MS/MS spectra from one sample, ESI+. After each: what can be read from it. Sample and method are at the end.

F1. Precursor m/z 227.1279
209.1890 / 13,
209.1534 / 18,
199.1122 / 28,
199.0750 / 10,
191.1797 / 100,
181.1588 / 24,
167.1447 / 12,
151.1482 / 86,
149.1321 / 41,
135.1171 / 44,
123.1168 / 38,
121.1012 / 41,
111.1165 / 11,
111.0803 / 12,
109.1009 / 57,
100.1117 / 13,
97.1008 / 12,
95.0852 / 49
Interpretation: Ion C12H19O4+, likely [M+H]+ of C12H18O4; structure open. Confidence 0.88. Retention time: 8.3 min.
Peaks: 95.0852 C7H11+; 97.1008 C7H13+; 109.1009 C8H13+; 111.0803 C7H11O+; 111.1165 C8H15+; 121.1012 C9H13+; 123.1168 C9H15+; 135.1171 C10H15+ (C2H4O4 lost); 149.1321 C11H17+ (CH2O4 lost)

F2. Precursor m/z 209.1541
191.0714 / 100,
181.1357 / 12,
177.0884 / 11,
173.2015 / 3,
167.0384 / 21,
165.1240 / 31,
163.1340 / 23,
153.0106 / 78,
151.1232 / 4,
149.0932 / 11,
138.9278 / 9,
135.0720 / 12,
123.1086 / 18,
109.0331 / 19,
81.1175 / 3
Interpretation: Composition C13H21O2+; not identified further. A better scan would help confirm this. Some main peaks are unassigned, so the spectrum may be mixed. Retention time: 8.8 min.

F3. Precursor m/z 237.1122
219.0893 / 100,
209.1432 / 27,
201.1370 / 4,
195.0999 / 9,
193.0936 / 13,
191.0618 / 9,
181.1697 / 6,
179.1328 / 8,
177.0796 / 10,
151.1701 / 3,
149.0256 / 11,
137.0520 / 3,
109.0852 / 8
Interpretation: Composition C13H17O4+; not identified further. A better scan would help confirm this. Some main peaks are unassigned, so the spectrum may be mixed. Retention time: 7.6 min.

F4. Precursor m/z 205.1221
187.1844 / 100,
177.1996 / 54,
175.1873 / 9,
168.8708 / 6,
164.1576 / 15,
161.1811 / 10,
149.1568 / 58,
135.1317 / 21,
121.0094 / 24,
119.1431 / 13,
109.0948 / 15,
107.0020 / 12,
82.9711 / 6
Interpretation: Composition C13H17O2+; not identified further. A better scan would help confirm this. Some main peaks are unassigned, so the spectrum may be mixed. Retention time: 8.0 min.

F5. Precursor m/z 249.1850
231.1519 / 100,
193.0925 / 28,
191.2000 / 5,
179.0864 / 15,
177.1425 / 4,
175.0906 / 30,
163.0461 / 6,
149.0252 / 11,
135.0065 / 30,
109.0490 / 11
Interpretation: Composition C16H25O2+; not identified further. A better scan would help confirm this. Some main peaks are unassigned, so the spectrum may be mixed. Retention time: 9.2 min.

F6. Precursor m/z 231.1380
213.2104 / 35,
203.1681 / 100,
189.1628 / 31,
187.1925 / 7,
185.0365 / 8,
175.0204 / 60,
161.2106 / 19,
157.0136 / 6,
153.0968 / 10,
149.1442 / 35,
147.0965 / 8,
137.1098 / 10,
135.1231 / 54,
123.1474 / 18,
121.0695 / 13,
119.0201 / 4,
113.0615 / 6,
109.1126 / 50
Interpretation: Composition C15H19O2+; not identified further. A better scan would help confirm this. Some main peaks are unassigned, so the spectrum may be mixed. Retention time: 8.3 min.

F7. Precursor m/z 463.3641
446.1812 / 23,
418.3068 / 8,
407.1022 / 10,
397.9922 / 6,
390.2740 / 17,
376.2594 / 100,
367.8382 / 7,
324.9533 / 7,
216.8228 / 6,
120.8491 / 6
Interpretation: Ranked ion formulas (unconfirmed): C26H47N4O3+ (score 0.19, explains 45%). Retention time: 9.1 min.

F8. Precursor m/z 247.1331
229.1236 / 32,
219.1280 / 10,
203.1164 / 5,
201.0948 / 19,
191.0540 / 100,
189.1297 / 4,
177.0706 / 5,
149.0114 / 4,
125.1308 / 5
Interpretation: Composition C15H19O3+; not identified further. A better scan would help confirm this. Some main peaks are unassigned, so the spectrum may be mixed. Retention time: 8.4 min.

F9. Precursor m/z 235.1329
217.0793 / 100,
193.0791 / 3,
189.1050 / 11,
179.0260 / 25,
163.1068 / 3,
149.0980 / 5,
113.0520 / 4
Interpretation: Composition C14H19O3+; not identified further. A better scan would help confirm this. Some main peaks are unassigned, so the spectrum may be mixed. Retention time: 7.9 min.

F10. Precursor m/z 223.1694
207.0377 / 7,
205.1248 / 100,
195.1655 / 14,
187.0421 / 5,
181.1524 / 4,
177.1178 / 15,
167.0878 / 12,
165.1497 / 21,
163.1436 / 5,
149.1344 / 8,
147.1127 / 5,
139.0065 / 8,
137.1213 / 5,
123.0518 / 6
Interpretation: Tentative composition C14H23O2+. A better scan would help confirm this. Some main peaks are unassigned, so the spectrum may be mixed. Retention time: 8.9 min.

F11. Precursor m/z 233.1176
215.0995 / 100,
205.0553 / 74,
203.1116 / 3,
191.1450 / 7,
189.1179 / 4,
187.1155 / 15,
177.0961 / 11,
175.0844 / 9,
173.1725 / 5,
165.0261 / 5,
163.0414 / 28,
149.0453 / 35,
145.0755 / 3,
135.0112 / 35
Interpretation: Tentative composition C14H17O3+. A better scan would help confirm this. Some main peaks are unassigned, so the spectrum may be mixed. Retention time: 7.8 min.

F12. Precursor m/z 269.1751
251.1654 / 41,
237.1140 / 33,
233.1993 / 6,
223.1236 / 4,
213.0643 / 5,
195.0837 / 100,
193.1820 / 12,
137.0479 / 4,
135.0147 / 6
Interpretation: Composition C15H25O4+; not identified further. A better scan would help confirm this. Some main peaks are unassigned, so the spectrum may be mixed. Retention time: 8.5 min.

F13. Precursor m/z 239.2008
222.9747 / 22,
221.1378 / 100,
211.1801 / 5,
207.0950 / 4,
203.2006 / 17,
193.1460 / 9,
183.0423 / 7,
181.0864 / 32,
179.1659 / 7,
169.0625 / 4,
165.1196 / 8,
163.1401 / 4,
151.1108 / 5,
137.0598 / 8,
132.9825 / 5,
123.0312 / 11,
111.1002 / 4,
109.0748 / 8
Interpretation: Tentative composition C15H27O2+. Some main peaks are unassigned, so the spectrum may be mixed. Retention time: 9.0 min.

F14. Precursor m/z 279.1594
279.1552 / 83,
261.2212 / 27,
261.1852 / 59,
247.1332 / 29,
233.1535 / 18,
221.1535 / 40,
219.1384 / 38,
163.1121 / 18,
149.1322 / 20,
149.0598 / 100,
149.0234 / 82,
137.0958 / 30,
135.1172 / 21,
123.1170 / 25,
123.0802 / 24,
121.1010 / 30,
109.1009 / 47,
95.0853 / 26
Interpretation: Ion C16H23O4+, likely [M+H]+ of C16H22O4; structure open. Confidence 0.85. Retention time: 8.8 min.
Candidates for C16H22O4 [M+H]+, with the chance of each: 0.17 Dibutyl phthalate, CCCCOC(=O)c1ccccc1C(=O)OCCCC; 0.05 Octyl hydrogen phthalate, CCCCCCCCOC(=O)c1ccccc1C(=O)O; 0.78 not listed
Peaks: 95.0853 C7H11+; 109.1009 C8H13+; 121.1010 C9H13+; 123.0802 C8H11O+; 123.1170 C9H15+; 135.1172 C10H15+; 137.0958 C9H13O+; 149.0234 C8H5O3+; 149.0598 C9H9O2+; 149.1322 C11H17+; 163.1121 C11H15O+; 219.1384 C14H19O2+ (C2H4O2 lost); 221.1535 C14H21O2+ (C2H2O2 lost); 233.1535 C15H21O2+ (CH2O2 lost); 247.1332 C15H19O3+ (CH4O lost)

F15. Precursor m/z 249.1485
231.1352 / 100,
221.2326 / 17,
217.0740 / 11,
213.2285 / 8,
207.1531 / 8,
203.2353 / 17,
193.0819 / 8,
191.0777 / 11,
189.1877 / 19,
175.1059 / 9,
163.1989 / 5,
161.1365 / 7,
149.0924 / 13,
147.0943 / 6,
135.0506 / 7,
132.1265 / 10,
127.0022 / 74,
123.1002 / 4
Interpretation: Tentative composition C15H21O3+. Some main peaks are unassigned, so the spectrum may be mixed. Retention time: 8.2 min.

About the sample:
Sample origin: Homo sapiens
MS platform: LTQ Orbitrap Velos
Preparation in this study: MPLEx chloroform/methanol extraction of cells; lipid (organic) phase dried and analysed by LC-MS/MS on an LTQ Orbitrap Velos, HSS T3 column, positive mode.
Material: primary lung fibroblasts
Treatment: icMERS-CoV infection
Time: 0 h
Method: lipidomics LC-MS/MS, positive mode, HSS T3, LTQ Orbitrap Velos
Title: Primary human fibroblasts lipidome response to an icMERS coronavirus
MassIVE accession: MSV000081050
